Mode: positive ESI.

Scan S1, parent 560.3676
{"mz_values": [501.296,355.323,184.077,146.982,104.106,502.296,301.140,140.070,503.303,203.008,484.294,356.310,338.945,104.057,461.253,222.000,262.082,502.223,139.107,171.071,355.194,217.022], "intensity_values": [100.0,24.8,23.5,22.9,22.6,21.0,8.8,7.6,6.3,5.5,5.5,5.2,5.0,4.8,4.7,4.5,4.5,4.5,4.4,4.4,4.4,4.3], "label": ["C24H47NaO7P+ (C3H9N lost)","C22H43O3+","C12H10NO+","C2H5NaO4P+","C5H14NO+","","","C7H10NO2+","","C5H9NaO5P+","","","","","","","","","","","",""]}
Interpretation: Ion C27H56NNaO7P+, likely [M+Na]+ of C27H56NO7P; structure open. RT = 401 s

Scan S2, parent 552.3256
{"mz_values": [184.075,367.319,368.325,550.380,155.014,340.320,104.114,125.002,198.979,173.023,109.108,309.210,380.293,368.288,223.172,185.077,367.230,191.175,441.052,108.095,495.253,463.224], "intensity_values": [100.0,45.1,14.9,13.9,11.4,9.6,9.5,8.0,7.9,7.7,7.0,6.5,6.5,6.3,5.9,5.8,5.8,5.5,5.5,5.4,5.0,5.0], "label": ["","C23H43O3+","","","","C21H42NO2+","","","C7H4O5P+","","","","C19H43NO4P+","","","","","","","","",""]}
Interpretation: Tentatively the lipid LPS 20:1 (C26H50NO9P, [M+H]+). RT = 403 s

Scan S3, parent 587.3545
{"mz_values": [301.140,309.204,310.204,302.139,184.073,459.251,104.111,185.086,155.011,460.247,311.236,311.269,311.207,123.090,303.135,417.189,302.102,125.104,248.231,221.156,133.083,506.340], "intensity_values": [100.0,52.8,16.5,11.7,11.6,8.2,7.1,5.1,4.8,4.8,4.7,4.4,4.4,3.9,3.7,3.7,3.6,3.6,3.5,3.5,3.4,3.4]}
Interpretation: Ion formula C34H51O8+; adduct and structure open. A better scan would help confirm this. RT = 404 s

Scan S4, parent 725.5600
{"mz_values": [184.075,542.486,543.492,666.467,146.984,667.477,544.511,668.506,104.103,459.228,592.253,361.332,337.216,262.264,301.138,599.352,421.246,184.013,134.028,627.378,543.405,448.137], "intensity_values": [100.0,28.1,22.5,17.9,9.6,7.5,5.8,5.0,4.8,3.6,3.5,3.5,3.0,2.8,2.8,2.8,2.7,2.7,2.6,2.6,2.6,2.5], "label": ["","","","","C4H4O4P+","C37H68N2O6P+ (C4H10 lost)","C36H66NO2+","C38H71NO6P+ (C3H7N lost)","","","","","","","","","","","","","",""]}
Interpretation: Tentatively the lipid SM 36:4;O2 (C41H77N2O6P, [M+H]+). RT = 408 s

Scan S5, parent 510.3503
{"mz_values": [369.336,184.076,370.343,184.055,338.341,369.271,370.294,98.990,185.103,104.113,339.348,173.027,328.296,121.109,261.121,133.091,104.101,125.101,327.291], "intensity_values": [100.0,64.7,31.7,16.2,13.2,10.0,9.4,6.9,6.3,5.9,5.8,5.5,5.4,5.2,5.0,4.9,4.8,4.6,4.0], "label": ["C23H45O3+","C12H10NO+","","","C22H44NO+","","C21H40NO4+","","","","","","","","","","","",""]}
Interpretation: Tentative composition C25H53NO7P+. A better scan would help confirm this. RT = 412 s

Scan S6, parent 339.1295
{"mz_values": [279.073,297.084,280.076,298.086,264.051,277.080,259.069,257.071,339.129,299.089,281.080,239.064], "intensity_values": [100.0,68.7,15.5,12.0,5.0,3.1,2.9,2.3,1.6,1.4,1.4,1.2], "label": ["C14H10F3N2O+ (C3H8O lost)","C14H12F3N2O2+ (C3H6 lost)","","","","","","","C17H18F3N2O2+ (precursor)","","",""]}
Interpretation: Tentative composition C17H18F3N2O2+. RT = 420 s.
Possible structures for C17H17F3N2O2 [M+H]+ (probability): 0.41 Cc1c(Nc2ncccc2C(=O)OC(C)C)cccc1C(F)(F)F | 0.59 none of these

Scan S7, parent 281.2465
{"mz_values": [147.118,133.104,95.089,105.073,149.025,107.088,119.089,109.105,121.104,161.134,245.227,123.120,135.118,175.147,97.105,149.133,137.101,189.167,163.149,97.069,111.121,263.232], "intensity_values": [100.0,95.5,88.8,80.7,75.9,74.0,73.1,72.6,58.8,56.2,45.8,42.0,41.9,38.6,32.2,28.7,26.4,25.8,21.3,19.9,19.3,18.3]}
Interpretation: Ion formula C18H33O2+; adduct and structure open. A better scan would help confirm this. Much of the strong signal is not assigned to this ion. RT = 436 s

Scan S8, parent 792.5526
{"mz_values": [184.074,185.080,792.559,146.985,754.524,733.462,609.475,651.546,780.559,621.485,721.470,647.491,610.491,788.597,789.621,728.524,597.478,734.486,755.541,781.526,605.547,652.519], "intensity_values": [100.0,12.5,12.1,10.5,7.1,6.0,5.1,5.1,4.6,3.9,3.3,3.0,2.5,2.5,2.3,2.2,2.2,2.1,1.9,1.9,1.9,1.9], "label": ["","","C45H79NO8P+ (precursor)","C4H4O4P+","","","","C40H76O4P+","","","","","","","","","","","","","",""]}
Interpretation: Ion C45H79NO8P+, likely [M+H]+ of C45H78NO8P; structure open. RT = 474 s

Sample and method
Source given for the study: animalia
Instrument: maXis
Preparation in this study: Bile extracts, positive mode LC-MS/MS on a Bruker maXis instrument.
Method: positive mode LC-MS/MS, maXis
Material: bile
Dataset: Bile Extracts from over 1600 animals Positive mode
